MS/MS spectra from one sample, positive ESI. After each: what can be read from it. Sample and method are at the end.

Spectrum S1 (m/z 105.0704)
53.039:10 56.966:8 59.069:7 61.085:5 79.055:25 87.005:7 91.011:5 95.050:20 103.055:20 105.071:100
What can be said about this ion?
The ion is C8H9+. tR 0.5 min.

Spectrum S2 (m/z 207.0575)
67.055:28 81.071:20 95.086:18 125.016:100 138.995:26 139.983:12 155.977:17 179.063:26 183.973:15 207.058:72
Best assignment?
Ion formula probably C12H12ClO+. Another ion of the same compound would help confirm this. Estimated probability 0.73. tR 0.6 min.
Assigned peaks: m/z 207.058 precursor; m/z 179.063 C11H12Cl+ (loss of CO); m/z 138.995 C7H4ClO+ (loss of C5H8); m/z 125.016 C7H6Cl+ (loss of C5H6O); m/z 81.071 C6H9+; m/z 67.055 C5H7+

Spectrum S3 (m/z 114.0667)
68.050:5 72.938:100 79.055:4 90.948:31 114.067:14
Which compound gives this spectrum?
Ion formula probably C4H8N3O+. Some main peaks are unassigned, so the spectrum may be mixed. tR 0.7 min.

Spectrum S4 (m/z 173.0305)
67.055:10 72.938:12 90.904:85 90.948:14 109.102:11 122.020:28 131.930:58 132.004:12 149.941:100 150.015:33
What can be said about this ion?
Reads as inorganic or metal-containing ion. A better scan would help confirm this. Estimated probability 0.78. tR 0.8 min.

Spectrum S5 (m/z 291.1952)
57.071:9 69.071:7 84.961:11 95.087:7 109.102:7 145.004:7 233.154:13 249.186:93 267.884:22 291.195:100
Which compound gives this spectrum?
Neutral losses: C2H2O to 249.186. Tentative formulas, best first: C18H27O3+ (score 0.66, explains 56%). If C18H27O3+: assigned ions: 249.186 C16H25O2+, 233.154 C15H21O2+, 109.102 C8H13+, 95.087 C7H11+, 69.071 C5H9+, 57.071 C4H9+. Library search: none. tR 1.0 min.

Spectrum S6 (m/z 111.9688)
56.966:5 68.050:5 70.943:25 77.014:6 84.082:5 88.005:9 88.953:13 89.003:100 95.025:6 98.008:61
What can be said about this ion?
Formula: undetermined. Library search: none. tR 1.3 min.

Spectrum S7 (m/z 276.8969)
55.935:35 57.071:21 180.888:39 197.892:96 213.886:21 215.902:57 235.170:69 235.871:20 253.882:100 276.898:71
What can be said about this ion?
Reads as inorganic or metal-containing ion. Estimated probability 0.80. tR 1.5 min.

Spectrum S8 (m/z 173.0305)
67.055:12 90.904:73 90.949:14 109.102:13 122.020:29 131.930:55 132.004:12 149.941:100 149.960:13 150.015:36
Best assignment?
Reads as inorganic or metal-containing ion. A better scan would help confirm this. Estimated probability 0.78. tR 1.8 min.

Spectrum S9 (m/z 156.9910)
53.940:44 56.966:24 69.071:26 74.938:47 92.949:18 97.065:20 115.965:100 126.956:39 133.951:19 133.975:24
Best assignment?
Reads as inorganic or metal-containing ion. Estimated probability 0.80. tR 2.0 min.

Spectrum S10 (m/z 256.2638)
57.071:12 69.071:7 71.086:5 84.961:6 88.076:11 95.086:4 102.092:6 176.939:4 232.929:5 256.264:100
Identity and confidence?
Tentatively Palmitamide, CCCCCCCCCCCCCCCC(N)=O or a related isomer (C16H33NO, [M+H]+). Estimated probability 0.54. tR 2.0 min.
Assigned peaks: m/z 256.264 precursor; m/z 102.092 C5H12NO+; m/z 95.086 C7H11+; m/z 88.076 C4H10NO+; m/z 71.086 C5H11+; m/z 69.071 C5H9+; m/z 57.071 C4H9+
Chance of each structure for C16H33NO [M+H]+: 54% Palmitamide, CCCCCCCCCCCCCCCC(N)=O; 46% other

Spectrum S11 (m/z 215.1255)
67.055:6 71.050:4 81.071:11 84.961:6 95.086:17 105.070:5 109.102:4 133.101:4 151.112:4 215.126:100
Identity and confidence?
Tentative formulas, best first: C9H20NaO4+ (score 0.12, explains 73%). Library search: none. tR 2.1 min.

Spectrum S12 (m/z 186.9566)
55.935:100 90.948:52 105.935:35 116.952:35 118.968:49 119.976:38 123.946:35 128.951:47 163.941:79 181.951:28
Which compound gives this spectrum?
Reads as inorganic or metal-containing ion. Estimated probability 0.80. tR 2.3 min.

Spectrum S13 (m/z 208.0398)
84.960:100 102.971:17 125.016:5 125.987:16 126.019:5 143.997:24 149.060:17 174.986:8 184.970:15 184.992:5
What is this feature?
Reads as inorganic or metal-containing ion. Estimated probability 0.80. tR 2.3 min.

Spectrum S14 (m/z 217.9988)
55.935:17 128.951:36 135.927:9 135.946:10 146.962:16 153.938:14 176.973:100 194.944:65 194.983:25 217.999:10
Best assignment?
Reads as inorganic or metal-containing ion. Estimated probability 0.80. tR 2.4 min.

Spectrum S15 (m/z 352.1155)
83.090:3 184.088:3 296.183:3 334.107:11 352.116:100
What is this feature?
Ion formula probably C18H19NNaO5+. Another ion of the same compound would help confirm this. Estimated probability 0.70. tR 2.6 min.
Assigned peaks: m/z 352.116 precursor; m/z 334.107 C18H17NNaO4+ (loss of H2O); m/z 184.088 C11H13NaO+•

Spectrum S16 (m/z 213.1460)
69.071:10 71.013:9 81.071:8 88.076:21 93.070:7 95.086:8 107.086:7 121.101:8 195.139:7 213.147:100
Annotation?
Formula: undetermined. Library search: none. tR 2.6 min.

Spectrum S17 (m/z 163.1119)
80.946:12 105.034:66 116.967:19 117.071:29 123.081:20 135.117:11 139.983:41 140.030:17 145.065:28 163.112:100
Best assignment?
Ion formula probably C11H15O+. Estimated probability 0.89. tR 2.7 min.
Assigned peaks: m/z 163.112 precursor; m/z 135.117 C10H15+ (loss of CO); m/z 123.081 C8H11O+ (loss of C3H4); m/z 117.071 C9H9+ (loss of C2H6O); m/z 105.034 C7H5O+ (loss of C4H10)

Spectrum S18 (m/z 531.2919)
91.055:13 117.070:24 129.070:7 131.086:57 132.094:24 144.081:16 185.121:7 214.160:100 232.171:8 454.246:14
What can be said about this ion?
By mass alone: 144.081 C10H10N+, 131.086 C10H11+, 129.070 C10H9+, 117.070 C9H9+, 91.055 C7H7+. Tentative formulas, best first: C25H43N2O10+ (score 0.36, explains 97%). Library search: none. tR 2.8 min.

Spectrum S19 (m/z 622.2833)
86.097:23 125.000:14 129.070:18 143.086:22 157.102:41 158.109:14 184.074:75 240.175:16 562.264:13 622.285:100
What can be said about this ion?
By mass alone: 157.102 C12H13+, 143.086 C11H11+, 129.070 C10H9+, 86.097 C5H12N+. Tentative formulas, best first: C24H49NO15P+ (score 0.30, explains 95%); C29H45NNaO12+ (score 0.17, explains 95%). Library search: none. tR 2.9 min.

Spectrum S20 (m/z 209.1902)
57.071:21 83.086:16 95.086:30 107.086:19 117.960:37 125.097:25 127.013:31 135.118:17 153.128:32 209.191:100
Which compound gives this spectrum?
The ion is C14H25O+. Estimated probability 1.00. tR 2.9 min.
Assigned peaks: m/z 209.191 precursor; m/z 153.128 C10H17O+ (loss of C4H8); m/z 135.118 C10H15+ (loss of C4H10O); m/z 125.097 C8H13O+ (loss of C6H12); m/z 107.086 C8H11+; m/z 95.086 C7H11+; m/z 83.086 C6H11+; m/z 57.071 C4H9+
Chance of each structure for C14H26O2 [M+H-H2O]+: 30% 2,4,7,9-Tetramethyl-5-decyne-4,7-diol, CC(C)CC(C)(O)C#CC(C)(O)CC(C)C; 70% other

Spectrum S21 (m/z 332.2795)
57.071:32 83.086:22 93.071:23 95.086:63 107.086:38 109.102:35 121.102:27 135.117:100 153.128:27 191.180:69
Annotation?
C18H38NO4+; most likely C18H34O4 as [M+NH4]+. No structure assigned. Estimated probability 0.86. tR 2.9 min.
Assigned peaks: m/z 153.128 C10H17O+; m/z 135.117 C10H15+; m/z 121.102 C9H13+; m/z 109.102 C8H13+; m/z 107.086 C8H11+; m/z 95.086 C7H11+; m/z 93.071 C7H9+; m/z 83.086 C6H11+; m/z 57.071 C4H9+
Chance of each structure for C18H34O4 [M+NH4]+: 29% CC(C)CC(C)(C#CC(C)(CC(C)C)OCCO)OCCO; 71% other

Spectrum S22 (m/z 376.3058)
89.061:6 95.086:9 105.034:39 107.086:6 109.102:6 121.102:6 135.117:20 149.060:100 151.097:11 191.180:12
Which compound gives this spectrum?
C20H42NO5+; most likely C20H38O5 as [M+NH4]+. No structure assigned. Estimated probability 0.85. tR 2.9 min.
Assigned peaks: m/z 191.180 C14H23+; m/z 151.097 C6H15O4+; m/z 149.060 C9H9O2+; m/z 135.117 C10H15+; m/z 121.102 C9H13+; m/z 109.102 C8H13+; m/z 107.086 C8H11+; m/z 105.034 C7H5O+; m/z 95.086 C7H11+

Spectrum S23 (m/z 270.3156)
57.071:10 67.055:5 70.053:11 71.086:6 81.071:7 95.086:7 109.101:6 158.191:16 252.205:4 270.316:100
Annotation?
The ion is C18H40N+. tR 2.9 min.

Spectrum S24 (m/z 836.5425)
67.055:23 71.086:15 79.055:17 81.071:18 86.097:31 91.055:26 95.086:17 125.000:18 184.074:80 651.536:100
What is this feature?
The ion is C46H79NO10P+. Likely class: Glycerophospholipids. Estimated probability 0.98. tR 3.0 min.
Assigned peaks: m/z 184.074 C5H15NO4P+; m/z 125.000 C2H6O4P+; m/z 95.086 C7H11+; m/z 91.055 C7H7+; m/z 86.097 C5H12N+; m/z 81.071 C6H9+; m/z 79.055 C6H7+; m/z 71.086 C5H11+; m/z 67.055 C5H7+

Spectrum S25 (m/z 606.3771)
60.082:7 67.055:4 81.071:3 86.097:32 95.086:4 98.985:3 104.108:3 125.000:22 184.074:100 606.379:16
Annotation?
Tentatively the lipid PC 22:2;O (C30H56NO9P, [M+H]+). Estimated probability 0.55. tR 3.0 min.
Assigned peaks: m/z 606.379 precursor; m/z 184.074 C5H15NO4P+; m/z 125.000 C2H6O4P+; m/z 95.086 C7H11+; m/z 86.097 C5H12N+; m/z 60.082 C3H10N+

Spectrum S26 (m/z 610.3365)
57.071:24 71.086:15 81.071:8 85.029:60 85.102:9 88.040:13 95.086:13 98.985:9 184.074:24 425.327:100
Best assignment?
Tentatively the lipid PS 22:1;O (C28H52NO11P, [M+H]+). Estimated probability 0.85. tR 3.1 min.
Assigned peaks: m/z 425.327 C25H45O5+; m/z 184.074 C5H15NO4P+; m/z 98.985 H4O4P+; m/z 95.086 C7H11+; m/z 88.040 C3H6NO2+; m/z 85.102 C6H13+; m/z 85.029 C4H5O2+; m/z 81.071 C6H9+; m/z 71.086 C5H11+; m/z 57.071 C4H9+

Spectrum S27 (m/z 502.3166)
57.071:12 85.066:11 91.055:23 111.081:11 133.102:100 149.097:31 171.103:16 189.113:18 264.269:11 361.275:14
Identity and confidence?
[M+NH4]+ of C29H40O6, probably CCCc1ccc(C2OC(C(O)CO)C3OC(c4ccc(CCC)cc4)OC(CCC)C3O2)cc1. Likely class: Benzene and substituted derivatives. Estimated probability 0.79. tR 3.2 min.
Assigned peaks: m/z 361.275 C23H37O3+; m/z 189.113 C9H17O4+; m/z 171.103 C9H15O3+; m/z 149.097 C10H13O+; m/z 133.102 C10H13+; m/z 111.081 C7H11O+; m/z 91.055 C7H7+ benzyl/tropylium; m/z 85.066 C5H9O+; m/z 57.071 C4H9+
Chance of each structure for C29H40O6 [M+NH4]+: 79% CCCc1ccc(C2OC(C(O)CO)C3OC(c4ccc(CCC)cc4)OC(CCC)C3O2)cc1; 21% other

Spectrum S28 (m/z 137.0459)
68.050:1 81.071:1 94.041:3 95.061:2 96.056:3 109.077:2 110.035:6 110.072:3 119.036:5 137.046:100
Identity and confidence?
[M+H]+ of C5H4N4O; best candidate, uncertain: Hypoxanthine, Oc1ncnc2nc[nH]c12. tR 3.7 min.

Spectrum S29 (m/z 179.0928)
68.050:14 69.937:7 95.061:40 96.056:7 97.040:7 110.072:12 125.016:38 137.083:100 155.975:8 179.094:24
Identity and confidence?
C8H11N4O+; most likely C8H10N4O as [M+H]+. No structure assigned. Likely class: Azoles. Estimated probability 0.88. tR 3.7 min.
Assigned peaks: m/z 179.094 precursor; m/z 137.083 C6H9N4+ (loss of C2H2O); m/z 110.072 C5H8N3+ (loss of C3H3NO); m/z 97.040 C4H5N2O+ (loss of C4H6N2); m/z 96.056 C4H6N3+ (loss of C4H5NO); m/z 95.061 C5H7N2+ (loss of C3H4N2O); m/z 68.050 C4H6N+
Chance of each structure for C8H10N4O [M+H]+: 11% 5-methyl-3-[(4-methylpyrazol-1-yl)methyl]-1,2,4-oxadiazole, Cc1cnn(Cc2noc(C)n2)c1; 5% 5-methyl-3-[(5-methylpyrazol-1-yl)methyl]-1,2,4-oxadiazole, Cc1nc(Cn2nccc2C)no1; 4% 5-methyl-3-[(3-methylpyrazol-1-yl)methyl]-1,2,4-oxadiazole, Cc1ccn(Cc2noc(C)n2)n1; 80% other

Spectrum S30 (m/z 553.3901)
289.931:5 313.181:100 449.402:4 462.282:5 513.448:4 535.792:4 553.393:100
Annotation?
Ion formula probably C30H58NaO5S+. A better scan would help confirm this. tR 3.8 min.

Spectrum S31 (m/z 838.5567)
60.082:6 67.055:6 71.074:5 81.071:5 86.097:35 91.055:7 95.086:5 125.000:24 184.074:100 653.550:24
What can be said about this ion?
Ion formula probably C44H82NNaO10P+. Another ion of the same compound would help confirm this. Estimated probability 0.83. tR 3.8 min.
Assigned peaks: m/z 95.086 C7H11+; m/z 91.055 C7H7+; m/z 86.097 C5H12N+; m/z 81.071 C6H9+; m/z 67.055 C5H7+; m/z 60.082 C3H10N+

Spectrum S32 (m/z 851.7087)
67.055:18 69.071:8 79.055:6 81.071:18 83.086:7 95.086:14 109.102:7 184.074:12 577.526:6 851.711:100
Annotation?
By mass alone: 109.102 C8H13+, 95.086 C7H11+, 83.086 C6H11+, 81.071 C6H9+, 79.055 C6H7+, 69.071 C5H9+, 67.055 C5H7+. Formula: undetermined. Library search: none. tR 4.2 min.

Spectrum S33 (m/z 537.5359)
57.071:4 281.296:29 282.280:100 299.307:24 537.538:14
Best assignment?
[M+H]+ of C34H68N2O2; probably N-[2-(hexadecanoylamino)ethyl]hexadecanamide, CCCCCCCCCCCCCCCC(=O)NCCNC(=O)CCCCCCCCCCCCCCC or a near isomer. Likely class: Fatty Acyls. Estimated probability 0.73. tR 4.2 min.
Assigned peaks: m/z 537.538 precursor; m/z 299.307 C18H39N2O+; m/z 282.280 C18H36NO+
Chance of each structure for C34H68N2O2 [M+H]+: 73% N-[2-(hexadecanoylamino)ethyl]hexadecanamide, CCCCCCCCCCCCCCCC(=O)NCCNC(=O)CCCCCCCCCCCCCCC; 4% 2-hexyl-N-[2-(2-hexyldecanoylamino)ethyl]decanamide, CCCCCCCCC(CCCCCC)C(=O)NCCNC(=O)C(CCCCCC)CCCCCCCC; 23% other

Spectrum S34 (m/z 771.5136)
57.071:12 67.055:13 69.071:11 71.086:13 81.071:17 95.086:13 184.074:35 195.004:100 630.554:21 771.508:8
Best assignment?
By mass alone: 95.086 C7H11+, 81.071 C6H9+, 71.086 C5H11+, 69.071 C5H9+, 67.055 C5H7+, 57.071 C4H9+. Formula: undetermined. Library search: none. tR 4.4 min.

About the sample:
MS platform: Q Exactive Plus
Study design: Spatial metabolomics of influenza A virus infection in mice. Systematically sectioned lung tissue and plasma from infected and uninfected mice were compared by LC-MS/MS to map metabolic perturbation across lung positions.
Run type: blank
Method: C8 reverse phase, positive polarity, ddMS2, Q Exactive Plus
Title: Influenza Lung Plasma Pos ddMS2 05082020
